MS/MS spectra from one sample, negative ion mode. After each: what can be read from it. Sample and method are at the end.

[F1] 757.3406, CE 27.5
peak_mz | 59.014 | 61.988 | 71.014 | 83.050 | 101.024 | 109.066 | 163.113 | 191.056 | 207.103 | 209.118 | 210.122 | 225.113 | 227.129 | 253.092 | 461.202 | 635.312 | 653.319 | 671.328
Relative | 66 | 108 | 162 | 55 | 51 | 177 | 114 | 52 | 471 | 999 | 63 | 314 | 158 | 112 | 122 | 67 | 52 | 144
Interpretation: Ion formula probably C34H58ClO16-.

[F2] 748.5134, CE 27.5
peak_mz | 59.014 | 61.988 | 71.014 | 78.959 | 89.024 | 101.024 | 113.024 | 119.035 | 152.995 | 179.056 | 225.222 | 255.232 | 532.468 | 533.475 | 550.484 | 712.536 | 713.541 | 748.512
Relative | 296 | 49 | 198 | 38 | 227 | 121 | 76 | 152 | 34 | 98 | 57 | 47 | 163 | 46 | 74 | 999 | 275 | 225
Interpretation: Fragment formulas: 532.468 C35H63ClN-, 89.024 C3H5O3-, 71.014 C3H3O2-, 59.014 C2H3O2-. The ion is C40H75ClNO9-.

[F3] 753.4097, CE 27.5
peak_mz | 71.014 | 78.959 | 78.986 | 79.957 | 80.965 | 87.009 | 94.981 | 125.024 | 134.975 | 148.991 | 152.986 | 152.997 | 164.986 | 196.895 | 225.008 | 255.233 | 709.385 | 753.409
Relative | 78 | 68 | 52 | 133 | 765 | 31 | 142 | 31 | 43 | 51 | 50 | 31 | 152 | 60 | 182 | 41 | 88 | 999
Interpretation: By mass alone: 71.014 C3H3O2-. Candidate ion formulas, none certain: C36H65O14S- (score 0.67, explains 88%).

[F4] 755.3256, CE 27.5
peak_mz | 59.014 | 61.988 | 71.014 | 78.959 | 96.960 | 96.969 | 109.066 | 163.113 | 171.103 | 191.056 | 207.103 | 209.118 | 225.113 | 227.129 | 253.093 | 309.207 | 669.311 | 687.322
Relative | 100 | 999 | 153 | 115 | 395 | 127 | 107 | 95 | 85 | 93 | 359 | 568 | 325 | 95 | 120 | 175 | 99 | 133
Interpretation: By mass alone: 171.103 C9H15O3-, 109.066 C7H9O-, 71.014 C3H3O2-, 59.014 C2H3O2-.

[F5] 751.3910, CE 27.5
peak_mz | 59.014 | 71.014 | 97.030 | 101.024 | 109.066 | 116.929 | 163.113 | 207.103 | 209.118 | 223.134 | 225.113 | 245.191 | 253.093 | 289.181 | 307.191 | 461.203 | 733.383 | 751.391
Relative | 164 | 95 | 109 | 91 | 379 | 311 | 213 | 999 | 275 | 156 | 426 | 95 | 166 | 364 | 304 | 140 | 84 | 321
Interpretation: Ion formula probably C39H59O14-.

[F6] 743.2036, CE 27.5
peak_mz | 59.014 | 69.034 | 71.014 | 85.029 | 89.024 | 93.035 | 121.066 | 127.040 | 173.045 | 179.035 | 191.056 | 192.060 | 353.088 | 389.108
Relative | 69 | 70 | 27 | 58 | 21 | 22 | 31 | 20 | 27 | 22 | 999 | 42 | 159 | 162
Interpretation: Ion formula probably C32H39O20-.

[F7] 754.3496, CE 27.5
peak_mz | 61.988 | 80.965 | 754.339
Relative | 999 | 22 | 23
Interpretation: Candidate ion formulas, none certain: C33H56NO18- (score 0.83, explains 90%).

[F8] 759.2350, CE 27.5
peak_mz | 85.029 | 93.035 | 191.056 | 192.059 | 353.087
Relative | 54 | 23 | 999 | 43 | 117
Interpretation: By mass alone: 85.029 C4H5O2-. Candidate ion formulas, none certain: C27H44N4O19P- (score 0.09, explains 100%).

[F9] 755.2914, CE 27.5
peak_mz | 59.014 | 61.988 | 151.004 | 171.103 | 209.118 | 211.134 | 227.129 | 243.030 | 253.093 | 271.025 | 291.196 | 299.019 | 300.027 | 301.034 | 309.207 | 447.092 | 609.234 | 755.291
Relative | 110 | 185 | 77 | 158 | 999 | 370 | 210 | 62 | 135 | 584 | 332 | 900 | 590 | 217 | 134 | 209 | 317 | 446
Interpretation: Neutral losses: C6H10O4 to 609.234. By mass alone: 59.014 C2H3O2-.

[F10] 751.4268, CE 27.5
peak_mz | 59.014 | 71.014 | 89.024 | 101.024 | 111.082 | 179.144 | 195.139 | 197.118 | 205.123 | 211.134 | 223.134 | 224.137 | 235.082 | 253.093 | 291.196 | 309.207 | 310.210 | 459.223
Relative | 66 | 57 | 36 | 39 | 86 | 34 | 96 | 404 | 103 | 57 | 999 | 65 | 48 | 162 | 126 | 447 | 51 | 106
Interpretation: By mass alone: 111.082 C7H11O-, 71.014 C3H3O2-, 59.014 C2H3O2-.

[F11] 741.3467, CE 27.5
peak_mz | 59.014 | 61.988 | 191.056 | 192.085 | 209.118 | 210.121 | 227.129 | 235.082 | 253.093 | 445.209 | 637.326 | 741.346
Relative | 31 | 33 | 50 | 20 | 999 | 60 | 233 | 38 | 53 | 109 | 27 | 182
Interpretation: No annotation.

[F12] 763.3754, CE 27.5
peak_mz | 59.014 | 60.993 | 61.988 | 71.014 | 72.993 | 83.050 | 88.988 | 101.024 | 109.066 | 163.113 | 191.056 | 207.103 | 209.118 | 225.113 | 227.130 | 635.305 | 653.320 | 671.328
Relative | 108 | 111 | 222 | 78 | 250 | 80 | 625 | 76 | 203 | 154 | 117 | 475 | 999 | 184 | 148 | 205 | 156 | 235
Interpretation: By mass alone: 163.113 C11H15O-, 109.066 C7H9O-, 83.050 C5H7O-, 72.993 C2HO3-, 59.014 C2H3O2-.

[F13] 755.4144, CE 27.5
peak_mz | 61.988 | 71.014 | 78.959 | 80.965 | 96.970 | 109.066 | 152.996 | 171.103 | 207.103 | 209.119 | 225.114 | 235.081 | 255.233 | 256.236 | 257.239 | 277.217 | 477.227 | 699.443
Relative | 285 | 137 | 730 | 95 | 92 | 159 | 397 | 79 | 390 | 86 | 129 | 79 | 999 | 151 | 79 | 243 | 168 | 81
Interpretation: By mass alone: 171.103 C9H15O3-, 109.066 C7H9O-, 71.014 C3H3O2-.

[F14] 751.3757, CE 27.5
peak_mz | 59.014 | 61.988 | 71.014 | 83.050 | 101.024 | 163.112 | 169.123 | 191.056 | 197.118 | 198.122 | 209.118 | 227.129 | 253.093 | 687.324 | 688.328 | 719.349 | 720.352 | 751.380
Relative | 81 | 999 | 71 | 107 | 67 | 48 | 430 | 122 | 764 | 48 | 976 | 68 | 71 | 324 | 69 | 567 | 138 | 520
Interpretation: Neutral losses: CH4O to 719.349. Fragment formulas: 719.349 C34H55O16-, 209.118 C12H17O3-, 197.118 C11H17O3-. Ion formula probably C35H59O17-.

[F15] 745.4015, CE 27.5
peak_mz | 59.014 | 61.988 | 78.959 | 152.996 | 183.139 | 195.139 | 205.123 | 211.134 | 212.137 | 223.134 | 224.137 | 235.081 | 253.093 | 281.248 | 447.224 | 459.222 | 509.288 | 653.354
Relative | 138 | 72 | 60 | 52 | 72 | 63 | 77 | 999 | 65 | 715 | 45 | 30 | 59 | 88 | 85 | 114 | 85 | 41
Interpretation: Ion formula probably C37H61O15-.

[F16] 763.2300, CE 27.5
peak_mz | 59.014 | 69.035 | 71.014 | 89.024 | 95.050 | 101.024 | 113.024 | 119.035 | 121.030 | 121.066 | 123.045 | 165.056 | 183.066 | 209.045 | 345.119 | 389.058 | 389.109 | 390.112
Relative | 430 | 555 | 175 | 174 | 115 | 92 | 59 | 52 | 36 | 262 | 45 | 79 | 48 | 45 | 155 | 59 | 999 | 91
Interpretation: Assigned ions: 389.109 C16H21O11-, 121.066 C8H9O-, 89.024 C3H5O3-, 71.014 C3H3O2-, 69.035 C4H5O-, 59.014 C2H3O2-. Ion formula probably C32H43O21-.

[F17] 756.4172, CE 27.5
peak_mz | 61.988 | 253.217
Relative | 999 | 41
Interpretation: Ion formula probably C38H62NO14-.

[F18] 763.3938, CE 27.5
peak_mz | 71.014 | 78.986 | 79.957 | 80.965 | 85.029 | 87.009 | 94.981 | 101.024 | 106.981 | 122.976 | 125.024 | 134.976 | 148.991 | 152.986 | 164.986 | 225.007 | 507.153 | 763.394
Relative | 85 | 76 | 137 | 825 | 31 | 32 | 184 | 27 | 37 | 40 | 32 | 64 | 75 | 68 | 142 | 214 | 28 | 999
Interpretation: Tentatively the lipid SQDG 28:3;O2 (C37H64O14S, [M-H]-).

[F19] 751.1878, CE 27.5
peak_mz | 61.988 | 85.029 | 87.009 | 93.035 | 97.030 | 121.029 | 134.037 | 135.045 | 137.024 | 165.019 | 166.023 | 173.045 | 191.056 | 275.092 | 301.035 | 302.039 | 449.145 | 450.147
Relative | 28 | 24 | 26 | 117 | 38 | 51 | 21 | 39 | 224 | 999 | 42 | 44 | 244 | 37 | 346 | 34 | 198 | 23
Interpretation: Ion formula probably C37H35O17-.

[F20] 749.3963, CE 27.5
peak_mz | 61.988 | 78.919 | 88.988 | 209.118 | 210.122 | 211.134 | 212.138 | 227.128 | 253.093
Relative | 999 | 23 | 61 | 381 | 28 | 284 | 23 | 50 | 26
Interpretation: Ion formula probably C36H61O16-. Much of the strong signal is not assigned to this ion.

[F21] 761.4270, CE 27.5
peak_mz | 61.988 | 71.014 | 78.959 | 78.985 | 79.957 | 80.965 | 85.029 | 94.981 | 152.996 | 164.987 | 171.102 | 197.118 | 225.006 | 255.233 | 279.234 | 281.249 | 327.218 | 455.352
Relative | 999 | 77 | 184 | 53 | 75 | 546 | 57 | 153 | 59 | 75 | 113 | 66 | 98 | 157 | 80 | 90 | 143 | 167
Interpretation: By mass alone: 85.029 C4H5O2-, 71.014 C3H3O2-.

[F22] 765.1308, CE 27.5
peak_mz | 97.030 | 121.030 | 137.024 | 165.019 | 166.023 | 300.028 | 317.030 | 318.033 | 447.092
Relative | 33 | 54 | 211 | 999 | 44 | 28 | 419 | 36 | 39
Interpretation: Ion formula probably C36H29O19-.
Possible structures for C36H30O19 [M-H]- (probability): CC1OC(Oc2c(-c3cc(O)c(O)c(O)c3)oc3c4c(cc(O)c3c2=O)OC2(c3cc(O)c(O)c(O)c3)Oc3cc(O)cc(O)c3C4C2O)C(O)C(O)C1O 0.11 | not listed 0.89

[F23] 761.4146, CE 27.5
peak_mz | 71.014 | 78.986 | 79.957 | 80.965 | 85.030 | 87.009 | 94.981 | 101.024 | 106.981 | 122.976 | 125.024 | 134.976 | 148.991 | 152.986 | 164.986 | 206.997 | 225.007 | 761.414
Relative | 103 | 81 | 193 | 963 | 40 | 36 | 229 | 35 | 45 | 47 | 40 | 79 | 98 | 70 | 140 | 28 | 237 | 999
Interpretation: Peaks explained: 225.007 C6H9O7S-, 164.986 C4H5O5S-, 148.991 C4H5O4S-, 94.981 CH3O3S-, 80.965 HO3S-, 71.014 C3H3O2-. Tentatively the lipid SQDG 29:3;O (C38H66O13S, [M-H]-).

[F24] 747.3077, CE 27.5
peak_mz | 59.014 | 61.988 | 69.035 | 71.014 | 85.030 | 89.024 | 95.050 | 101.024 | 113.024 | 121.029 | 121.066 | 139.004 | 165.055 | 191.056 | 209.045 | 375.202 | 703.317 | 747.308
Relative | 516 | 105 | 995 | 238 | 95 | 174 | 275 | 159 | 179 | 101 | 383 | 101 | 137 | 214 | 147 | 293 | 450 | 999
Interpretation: Ion formula probably C34H51O18-.

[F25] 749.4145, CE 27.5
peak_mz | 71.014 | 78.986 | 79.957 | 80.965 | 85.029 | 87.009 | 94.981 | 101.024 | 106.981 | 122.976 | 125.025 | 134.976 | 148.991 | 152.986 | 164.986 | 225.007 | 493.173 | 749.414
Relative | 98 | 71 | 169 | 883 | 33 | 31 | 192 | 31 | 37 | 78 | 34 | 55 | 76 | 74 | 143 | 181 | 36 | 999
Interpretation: Main product ions: 225.007 C6H9O7S-, 164.986 C4H5O5S-, 94.981 CH3O3S-, 80.965 HO3S-. Tentatively the lipid SQDG 28:2;O (C37H66O13S, [M-H]-).

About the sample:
Study organism: Nyssa sinensis
MS platform: Q Exactive
Title: Reference metabolome of Nyssa sinensis, several tissues, redundant spectra removed
